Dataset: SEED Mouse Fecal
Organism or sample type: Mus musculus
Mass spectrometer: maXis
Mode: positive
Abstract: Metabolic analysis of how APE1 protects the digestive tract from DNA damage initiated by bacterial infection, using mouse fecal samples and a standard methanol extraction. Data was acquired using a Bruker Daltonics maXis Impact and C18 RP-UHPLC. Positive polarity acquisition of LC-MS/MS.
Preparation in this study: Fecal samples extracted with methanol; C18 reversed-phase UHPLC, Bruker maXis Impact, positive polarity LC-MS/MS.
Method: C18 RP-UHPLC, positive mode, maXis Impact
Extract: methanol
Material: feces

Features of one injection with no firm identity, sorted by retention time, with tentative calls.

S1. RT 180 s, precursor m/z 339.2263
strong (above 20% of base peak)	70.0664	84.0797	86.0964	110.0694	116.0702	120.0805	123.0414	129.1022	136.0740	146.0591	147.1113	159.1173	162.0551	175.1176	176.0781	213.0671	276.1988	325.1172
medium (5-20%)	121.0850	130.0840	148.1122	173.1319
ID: Small ions: 148.1122 C10H14N+, 120.0805 C8H10N+, 116.0702 C5H10NO2+, 86.0964 C5H12N+, 84.0797 C5H10N+, 70.0664 C4H8N+. Formula candidates: C18H31N2O4+ (score 0.28, explains 72%). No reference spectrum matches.

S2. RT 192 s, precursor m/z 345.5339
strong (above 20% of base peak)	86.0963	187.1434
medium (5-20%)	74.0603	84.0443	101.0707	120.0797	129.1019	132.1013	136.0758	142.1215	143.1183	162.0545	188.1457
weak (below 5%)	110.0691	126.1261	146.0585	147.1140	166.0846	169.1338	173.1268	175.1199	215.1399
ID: Small ions: 101.0707 C4H9N2O+, 86.0963 C5H12N+, 84.0443 C4H6NO+, 74.0603 C3H8NO+. No confident formula. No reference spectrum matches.

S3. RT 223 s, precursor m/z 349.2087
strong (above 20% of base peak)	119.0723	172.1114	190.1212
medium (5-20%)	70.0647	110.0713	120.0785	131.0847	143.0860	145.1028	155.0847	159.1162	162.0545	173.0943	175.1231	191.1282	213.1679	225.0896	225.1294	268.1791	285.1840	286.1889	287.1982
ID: Small ions: 159.1162 C12H15+, 70.0647 C4H8N+. No confident formula. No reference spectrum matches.

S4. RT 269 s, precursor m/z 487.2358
strong (above 20% of base peak)	243.1371 [C16H19O2+]	307.2408	335.2364 [C21H35OS+ (C3H4O7 lost)]	351.1820	353.2467 [C21H37O2S+ (C3H2O6 lost)]	354.2467	371.2556
medium (5-20%)	145.1009 [C11H13+]	147.1143	157.1002 [C12H13+]	159.1162 [C12H15+]	161.1320 [C12H17+]	197.1324 [C15H17+]	199.1465 [C15H19+]	213.1611 [C16H21+]	225.1630 [C17H21+]	244.1404	245.1530 [C16H21O2+]	253.1579 [C18H21O+]	333.1733 [C16H29O5S+ (C8H10O3 lost)]	369.1930 [C16H33O7S+ (C8H6O lost)]	484.2833
ID: Ion C24H39O8S+, likely [M+H]+ of C24H38O8S; structure open. Class: Steroids and steroid derivatives.

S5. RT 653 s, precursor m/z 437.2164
strong (above 20% of base peak)	121.0625	123.0416	137.0571	165.0535 [C9H9O3+]	177.0888 [C11H13O2+]	179.0648	181.0820	193.0850 [C11H13O3+]	197.0797 [C10H13O4+]	209.0786 [C11H13O4+]	223.0937 [C12H15O4+]	235.1354	237.1099 [C13H17O4+]	249.1096 [C14H17O4+ (C9H16O4 lost)]	251.1264 [C14H19O4+ (C9H14O4 lost)]	277.1387	277.1764 [C17H25O3+ (C6H8O5 lost)]	293.1371 [C16H21O5+ (C7H12O3 lost)]	309.1655 [C17H25O5+ (C6H8O3 lost)]	369.1921 [C19H29O7+ (C4H4O lost)]	435.2283	435.2665
ID: Tentative composition C23H33O8+.
